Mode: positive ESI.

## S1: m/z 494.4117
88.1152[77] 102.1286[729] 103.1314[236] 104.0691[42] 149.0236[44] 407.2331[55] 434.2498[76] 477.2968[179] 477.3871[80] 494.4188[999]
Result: Precursor loses NH3 to 477.3871. By mass alone: 102.1286 C6H16N+. Eluted at 207 s.

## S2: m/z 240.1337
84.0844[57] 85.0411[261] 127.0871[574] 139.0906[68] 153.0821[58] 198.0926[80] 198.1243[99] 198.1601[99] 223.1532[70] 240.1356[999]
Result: Likely formula C11H17N3O3 ([M+H]+, ion C11H18N3O3+). Eluted at 206 s.

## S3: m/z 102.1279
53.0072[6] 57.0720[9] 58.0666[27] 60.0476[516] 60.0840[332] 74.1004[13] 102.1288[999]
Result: Best ion formula, uncertain: C6H16N+. Eluted at 205 s.

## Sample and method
Organism: Homo sapiens
Sample metadata: treatment: rest; clinical group: scleroderma, high risk, normal pulmonary pressures; method: reversed-phase LC-MS, positive mode, QTOF; material: plasma
Data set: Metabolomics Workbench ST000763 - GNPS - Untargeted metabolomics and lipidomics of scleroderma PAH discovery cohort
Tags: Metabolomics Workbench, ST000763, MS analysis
